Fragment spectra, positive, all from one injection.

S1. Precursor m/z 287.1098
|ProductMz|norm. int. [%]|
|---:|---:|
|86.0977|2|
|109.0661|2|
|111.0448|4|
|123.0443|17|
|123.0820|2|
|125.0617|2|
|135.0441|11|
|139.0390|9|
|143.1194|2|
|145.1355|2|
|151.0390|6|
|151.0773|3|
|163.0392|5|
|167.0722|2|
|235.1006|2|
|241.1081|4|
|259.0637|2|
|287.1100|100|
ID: Fragments with one fitting formula: 123.0443 C7H7O2+, 111.0448 C6H7O2+. Formula: undetermined. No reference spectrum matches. Observed at 95 s.

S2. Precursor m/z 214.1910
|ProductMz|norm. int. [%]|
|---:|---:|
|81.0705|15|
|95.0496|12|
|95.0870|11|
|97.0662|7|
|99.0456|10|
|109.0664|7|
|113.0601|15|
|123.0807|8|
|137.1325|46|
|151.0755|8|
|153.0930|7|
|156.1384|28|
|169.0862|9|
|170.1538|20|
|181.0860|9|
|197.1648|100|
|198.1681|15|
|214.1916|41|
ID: Likely formula C11H23N3O ([M+H]+, ion C11H24N3O+). Observed at 99 s.
Structure candidates for C11H23N3O [M+H]+, most likely first: 0.23 (5-amino-1,3,3-trimethylcyclohexyl)methylurea, CC1(C)CC(N)CC(C)(CNC(N)=O)C1; 0.04 [3-(aminomethyl)-3,5,5-trimethylcyclohexyl]urea, CC1(C)CC(NC(N)=O)CC(C)(CN)C1; 0.73 not listed
Assigned peaks: 214.1916 precursor; 197.1648 C11H21N2O+ (NH3 lost); 170.1538 C10H20NO+ (CH4N2 lost); 156.1384 C9H18NO+ (C2H6N2 lost); 137.1325 C10H17+ (CH7N3O lost); 95.0496 C6H7O+; 81.0705 C6H9+

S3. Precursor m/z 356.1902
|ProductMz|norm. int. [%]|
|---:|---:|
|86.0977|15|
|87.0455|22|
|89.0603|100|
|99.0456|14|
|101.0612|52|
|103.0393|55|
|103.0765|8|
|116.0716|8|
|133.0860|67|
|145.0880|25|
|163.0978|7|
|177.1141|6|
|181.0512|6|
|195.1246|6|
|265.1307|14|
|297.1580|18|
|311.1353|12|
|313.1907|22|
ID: Best ion formula, uncertain: C14H30NO9+. A better scan would help confirm this. Observed at 99 s.
Assigned peaks: 311.1353 C12H23O9+ (C2H7N lost); 265.1307 C14H19NO4+•; 163.0978 C7H15O4+; 103.0765 C5H11O2+; 103.0393 C4H7O3+; 89.0603 C4H9O2+

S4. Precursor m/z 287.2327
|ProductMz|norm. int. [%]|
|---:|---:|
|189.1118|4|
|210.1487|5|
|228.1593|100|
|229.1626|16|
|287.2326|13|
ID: Precursor loses C3H9N to 228.1593. Ranked ion formulas (unconfirmed): C15H31N2O3+ 0.67. The first would be C15H30N2O3 as [M+H]+. Assuming C15H31N2O3+: main product ions: 228.1593 C12H22NO3+, 210.1487 C12H20NO2+. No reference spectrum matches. Observed at 115 s.

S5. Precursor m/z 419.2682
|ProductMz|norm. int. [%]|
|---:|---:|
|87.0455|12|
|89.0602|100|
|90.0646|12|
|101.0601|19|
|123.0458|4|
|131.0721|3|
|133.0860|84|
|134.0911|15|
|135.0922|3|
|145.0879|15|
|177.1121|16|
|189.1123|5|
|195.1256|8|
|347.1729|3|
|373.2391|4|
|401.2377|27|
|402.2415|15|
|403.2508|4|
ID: Ranked ion formulas (unconfirmed): C19H39N4O4S+ 0.70. The first would be C19H38N4O4S as [M+H]+. Assuming C19H39N4O4S+: assigned ions: 402.2415 C19H36N3O4S+, 189.1123 C9H17O4+, 101.0601 C5H9O2+. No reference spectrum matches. Observed at 120 s.

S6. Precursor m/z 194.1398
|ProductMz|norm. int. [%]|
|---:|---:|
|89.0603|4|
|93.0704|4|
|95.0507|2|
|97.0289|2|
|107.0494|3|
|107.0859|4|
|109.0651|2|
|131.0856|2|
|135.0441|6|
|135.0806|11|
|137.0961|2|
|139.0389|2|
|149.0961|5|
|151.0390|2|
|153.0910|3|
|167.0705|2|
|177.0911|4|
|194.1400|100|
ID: Best ion formula, uncertain: C9H16N5+. This spectrum alone may not be enough to confirm it. Observed at 126 s.

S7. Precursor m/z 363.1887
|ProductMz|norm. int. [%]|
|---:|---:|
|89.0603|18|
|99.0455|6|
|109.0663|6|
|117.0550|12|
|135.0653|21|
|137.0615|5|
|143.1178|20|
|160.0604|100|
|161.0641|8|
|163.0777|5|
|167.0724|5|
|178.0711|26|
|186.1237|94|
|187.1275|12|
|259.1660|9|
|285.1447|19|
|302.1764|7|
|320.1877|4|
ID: Best ion formula, uncertain: C17H28N2NaO5+. This spectrum alone may not be enough to confirm it. Observed at 136 s.
Assigned peaks: 285.1447 C13H21N2O5+ (C4H7Na lost); 259.1660 C12H23N2O4+; 178.0711 C6H12NO5+; 160.0604 C6H10NO4+; 143.1178 C7H15N2O+; 135.0653 C5H11O4+; 117.0550 C5H9O3+

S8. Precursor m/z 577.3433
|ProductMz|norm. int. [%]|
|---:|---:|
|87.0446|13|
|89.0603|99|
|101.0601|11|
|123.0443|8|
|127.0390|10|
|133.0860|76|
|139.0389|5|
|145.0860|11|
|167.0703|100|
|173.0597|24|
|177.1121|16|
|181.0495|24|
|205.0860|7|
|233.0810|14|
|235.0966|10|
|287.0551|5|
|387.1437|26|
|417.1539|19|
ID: Best ion formula, uncertain: C25H53O14+. Observed at 141 s.
Assigned peaks: 235.0966 C13H15O4+; 233.0810 C13H13O4+; 205.0860 C12H13O3+; 181.0495 C9H9O4+; 177.1121 C8H17O4+; 173.0597 C11H9O2+; 167.0703 C9H11O3+; 145.0860 C7H13O3+; 139.0389 C7H7O3+; 127.0390 C6H7O3+; 123.0443 C7H7O2+; 101.0601 C5H9O2+; 89.0603 C4H9O2+; 87.0446 C4H7O2+

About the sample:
Listed for the study as a whole: Homo sapiens, environmental samples
Mass spectrometer: Orbitrap (Q-Exactive)
Study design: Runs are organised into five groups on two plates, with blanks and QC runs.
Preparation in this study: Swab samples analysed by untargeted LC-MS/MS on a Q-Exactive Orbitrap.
Material: swab
